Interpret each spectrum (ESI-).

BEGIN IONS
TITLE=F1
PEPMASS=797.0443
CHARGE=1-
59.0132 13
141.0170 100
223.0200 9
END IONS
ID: Probably not a sample metabolite as such: salt cluster ion, C20H30O20Na9-. Estimated probability 0.82. RT = 1112 s

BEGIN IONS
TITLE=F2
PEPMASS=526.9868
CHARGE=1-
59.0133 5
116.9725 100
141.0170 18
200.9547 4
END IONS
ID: Reads as inorganic or metal-containing ion. Estimated probability 0.80. RT = 1116 s

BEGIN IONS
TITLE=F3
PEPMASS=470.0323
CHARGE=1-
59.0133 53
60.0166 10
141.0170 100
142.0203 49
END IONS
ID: Probably not a sample metabolite as such: magnesium adduct ion, MgC18H15O12Na-. Estimated probability 0.59. RT = 1126 s

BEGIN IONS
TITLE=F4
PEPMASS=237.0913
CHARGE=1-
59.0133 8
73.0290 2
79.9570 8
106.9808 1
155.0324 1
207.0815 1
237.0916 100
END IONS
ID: Likely 4-(2-Hydroxyethyl)-1-piperazineethanesulfonic acid, O=S(=O)(O)CCN1CCN(CCO)CC1 (C8H18N2O4S, [M-H]-). Estimated probability 0.88. RT = 1039 s.
Ranked candidates for C8H18N2O4S [M-H]-: 0.88 4-(2-Hydroxyethyl)-1-piperazineethanesulfonic acid, O=S(=O)(O)CCN1CCN(CCO)CC1; 0.12 other
Peak formulas, by exact mass: 59.0133 C2H3O2-; 73.0290 C3H5O2-; 106.9808 C2H3O3S-; 207.0815 C7H15N2O3S- (loss of CH2O); 237.0916 C8H17N2O4S- (precursor)

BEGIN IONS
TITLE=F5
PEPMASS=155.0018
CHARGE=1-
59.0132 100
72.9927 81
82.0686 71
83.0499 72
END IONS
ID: Tentative composition C3H7O5S-. Estimated probability 0.50. RT = 2282 s.
Peak formulas, by exact mass: 59.0132 C2H3O2- (loss of CH4O3S); 72.9927 C2HO3- (loss of CH6O2S)

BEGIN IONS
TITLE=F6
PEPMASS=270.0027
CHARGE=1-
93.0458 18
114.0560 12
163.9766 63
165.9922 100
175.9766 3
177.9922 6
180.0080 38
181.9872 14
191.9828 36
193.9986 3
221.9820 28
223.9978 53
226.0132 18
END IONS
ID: Formula candidates: C7H13NO4PS2-, score 0.09. Losses from the precursor: CO2 to 226.0132, CH2O2 to 223.9978. Fragments with one fitting formula: 114.0560 C5H8NO2-, 93.0458 C5H5N2-. RT = 1236 s

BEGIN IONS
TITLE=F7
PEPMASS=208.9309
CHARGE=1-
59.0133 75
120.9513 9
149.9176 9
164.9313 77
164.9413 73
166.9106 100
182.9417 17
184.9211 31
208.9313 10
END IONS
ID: Reads as inorganic or metal-containing ion. Estimated probability 0.80. RT = 1556 s

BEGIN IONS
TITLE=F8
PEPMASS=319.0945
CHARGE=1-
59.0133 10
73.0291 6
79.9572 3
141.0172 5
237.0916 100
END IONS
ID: Fragments with one fitting formula: 73.0291 C3H5O2-, 59.0133 C2H3O2-. RT = 1039 s

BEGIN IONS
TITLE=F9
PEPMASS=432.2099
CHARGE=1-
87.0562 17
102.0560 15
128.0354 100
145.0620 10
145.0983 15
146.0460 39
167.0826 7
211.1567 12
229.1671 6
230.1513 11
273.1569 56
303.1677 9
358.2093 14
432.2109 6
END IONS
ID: Losses from the precursor: C2H2O3 to 358.2093. Fragments with one fitting formula: 167.0826 C8H11N2O2-, 146.0460 C5H8NO4-, 145.0983 C6H13N2O2-, 145.0620 C5H9N2O3-, 128.0354 C5H6NO3-, 102.0560 C4H8NO2-, 87.0562 C3H7N2O-. RT = 1223 s

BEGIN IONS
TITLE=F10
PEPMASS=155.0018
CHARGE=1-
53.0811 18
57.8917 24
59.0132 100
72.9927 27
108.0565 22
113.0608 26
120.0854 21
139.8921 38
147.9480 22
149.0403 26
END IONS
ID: Fragments with one fitting formula: 59.0132 C2H3O2-. RT = 1821 s

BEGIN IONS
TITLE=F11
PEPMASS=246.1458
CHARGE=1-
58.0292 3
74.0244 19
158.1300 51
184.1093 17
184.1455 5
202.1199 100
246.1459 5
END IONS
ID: [M-H]- of C10H21N3O4; probably Lysyl threonine, CC(O)C(NC(=O)C(N)CCCCN)C(=O)O or a near isomer. Class: Carboxylic acids and derivatives. Estimated probability 0.72. RT = 1217 s.
Ranked candidates for C10H21N3O4 [M-H]-: 0.72 Lysyl threonine, CC(O)C(NC(=O)C(N)CCCCN)C(=O)O; 0.28 other
Peak formulas, by exact mass: 74.0244 C2H4NO2-; 158.1300 C7H16N3O- (loss of C3H4O3); 184.1093 C8H14N3O2- (loss of C2H6O2); 184.1455 C9H18N3O- (loss of CH2O3); 202.1199 C8H16N3O3- (loss of C2H4O); 246.1459 C10H20N3O4- (precursor)

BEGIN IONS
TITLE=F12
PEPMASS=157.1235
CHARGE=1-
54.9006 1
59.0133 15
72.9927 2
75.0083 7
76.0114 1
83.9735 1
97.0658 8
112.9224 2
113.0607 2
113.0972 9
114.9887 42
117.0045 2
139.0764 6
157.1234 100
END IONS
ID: Ion formula C9H17O2-; adduct and structure open. The spectrum may be mixed. RT = 1689 s

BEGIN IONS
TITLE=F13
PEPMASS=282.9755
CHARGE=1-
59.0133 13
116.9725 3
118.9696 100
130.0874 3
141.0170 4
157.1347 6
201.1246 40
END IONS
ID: Fragments with one fitting formula: 59.0133 C2H3O2-. RT = 921 s

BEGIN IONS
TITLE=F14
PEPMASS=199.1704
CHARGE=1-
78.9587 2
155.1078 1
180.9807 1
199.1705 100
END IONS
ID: C12H23O2-; most likely C12H24O2 as [M-H]-. No structure assigned. RT = 2522 s

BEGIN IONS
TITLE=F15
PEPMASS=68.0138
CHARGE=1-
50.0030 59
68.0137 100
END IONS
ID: C3H2NO-; most likely C3H3NO as [M-H]-. No structure assigned. Estimated probability 0.90. RT = 2038 s.
Peak formulas, by exact mass: 50.0030 C3N- (loss of H2O); 68.0137 C3H2NO- (precursor)

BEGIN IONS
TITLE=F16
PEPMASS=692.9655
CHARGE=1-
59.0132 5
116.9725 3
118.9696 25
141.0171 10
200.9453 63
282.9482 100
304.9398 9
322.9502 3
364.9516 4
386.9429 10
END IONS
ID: Reads as inorganic or metal-containing ion. Estimated probability 0.65. RT = 1102 s

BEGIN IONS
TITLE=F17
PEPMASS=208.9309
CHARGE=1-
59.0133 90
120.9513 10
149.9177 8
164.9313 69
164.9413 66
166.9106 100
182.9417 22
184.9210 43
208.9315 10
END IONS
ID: Reads as inorganic or metal-containing ion. Estimated probability 0.80. RT = 1586 s

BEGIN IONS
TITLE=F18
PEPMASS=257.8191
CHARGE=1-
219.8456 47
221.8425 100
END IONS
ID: Reads as inorganic or metal-containing ion. Estimated probability 0.80. RT = 1591 s

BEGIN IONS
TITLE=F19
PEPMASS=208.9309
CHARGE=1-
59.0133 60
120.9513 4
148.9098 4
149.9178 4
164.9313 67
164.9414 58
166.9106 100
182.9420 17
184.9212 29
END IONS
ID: Reads as inorganic or metal-containing ion. Estimated probability 0.80. RT = 1624 s

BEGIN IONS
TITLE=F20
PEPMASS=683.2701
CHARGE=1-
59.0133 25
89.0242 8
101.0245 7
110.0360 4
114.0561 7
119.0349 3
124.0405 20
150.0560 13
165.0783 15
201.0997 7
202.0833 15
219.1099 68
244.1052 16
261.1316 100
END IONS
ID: Fragments with one fitting formula: 124.0405 C6H6NO2-, 114.0561 C5H8NO2-, 101.0245 C4H5O3-, 89.0242 C3H5O3-, 59.0133 C2H3O2-. RT = 1579 s

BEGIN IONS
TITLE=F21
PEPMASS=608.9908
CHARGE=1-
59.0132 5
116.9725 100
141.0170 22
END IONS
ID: Reads as inorganic or metal-containing ion. Estimated probability 0.80. RT = 1065 s

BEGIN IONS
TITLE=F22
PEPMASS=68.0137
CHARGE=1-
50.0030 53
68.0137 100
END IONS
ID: C3H2NO-; most likely C3H3NO as [M-H]-. No structure assigned. Estimated probability 0.89. RT = 1962 s.
Peak formulas, by exact mass: 50.0030 C3N- (loss of H2O); 68.0137 C3H2NO- (precursor)

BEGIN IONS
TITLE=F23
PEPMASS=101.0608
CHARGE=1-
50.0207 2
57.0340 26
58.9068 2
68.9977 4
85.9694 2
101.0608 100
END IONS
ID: C5H9O2-; most likely C5H10O2 as [M-H]-. No structure assigned. Estimated probability 0.87. RT = 1972 s.
Ranked candidates for C5H10O2 [M-H]-: 0.37 isovalerate, CC(C)CC(=O)O; 0.11 2-methylbutanoate, CCC(C)C(=O)O; 0.04 2-(hydroxymethyl)-2-methylcyclopropan-1-ol, CC1(CO)CC1O; 0.48 other
Peak formulas, by exact mass: 57.0340 C3H5O- (loss of C2H4O); 101.0608 C5H9O2- (precursor)

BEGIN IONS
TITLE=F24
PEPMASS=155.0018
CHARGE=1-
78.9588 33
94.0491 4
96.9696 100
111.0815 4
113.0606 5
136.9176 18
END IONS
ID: Reads as inorganic or metal-containing ion. Estimated probability 0.80. RT = 1340 s

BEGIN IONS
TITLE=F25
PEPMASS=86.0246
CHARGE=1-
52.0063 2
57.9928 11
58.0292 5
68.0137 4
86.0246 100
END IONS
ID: Tentative composition C3H4NO2-. Estimated probability 0.73. RT = 2523 s.
Ranked candidates for C3H5NO2 [M-H]-: 0.11 Dehydroalanine, C=C(N)C(=O)O; 0.03 4,5-dihydro-1,2-oxazol-3-ol, OC1=NOCC1; 0.86 other
Peak formulas, by exact mass: 57.9928 CNO2- (loss of C2H4); 58.0292 C2H4NO- (loss of CO); 68.0137 C3H2NO- (loss of H2O); 86.0246 C3H4NO2- (precursor)

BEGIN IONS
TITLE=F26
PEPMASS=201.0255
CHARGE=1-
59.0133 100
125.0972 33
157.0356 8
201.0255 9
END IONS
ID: Not annotated. RT = 2455 s

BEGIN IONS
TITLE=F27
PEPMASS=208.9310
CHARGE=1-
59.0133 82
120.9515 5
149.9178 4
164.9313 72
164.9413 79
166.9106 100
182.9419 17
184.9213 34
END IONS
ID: Reads as inorganic or metal-containing ion. Estimated probability 0.80. RT = 1497 s

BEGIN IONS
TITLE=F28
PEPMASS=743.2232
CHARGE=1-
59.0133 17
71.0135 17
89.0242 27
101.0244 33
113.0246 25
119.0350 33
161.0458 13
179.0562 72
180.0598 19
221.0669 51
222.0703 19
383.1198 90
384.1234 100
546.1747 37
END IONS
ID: Fragments with one fitting formula: 113.0246 C5H5O3-, 101.0244 C4H5O3-, 89.0242 C3H5O3-, 71.0135 C3H3O2-, 59.0133 C2H3O2-. Often a marker: 113.0246 (hexuronic acid or hexose fragment), 89.0242 (lactate); isomers are possible. RT = 1231 s

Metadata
Sample origin: Mus musculus
Acquired on: Thermo Exactive Plus Orbitrap
Study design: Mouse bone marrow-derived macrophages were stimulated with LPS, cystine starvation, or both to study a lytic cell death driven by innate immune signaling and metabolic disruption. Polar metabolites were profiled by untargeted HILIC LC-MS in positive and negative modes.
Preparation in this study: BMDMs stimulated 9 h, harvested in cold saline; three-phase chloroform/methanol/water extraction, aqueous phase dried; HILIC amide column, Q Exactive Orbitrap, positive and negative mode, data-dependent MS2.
Method: HILIC, negative mode
Genotype: wild type
Time: 9 h
Treatment: cystine starvation plus LPS
Material: bone marrow-derived macrophages
Title: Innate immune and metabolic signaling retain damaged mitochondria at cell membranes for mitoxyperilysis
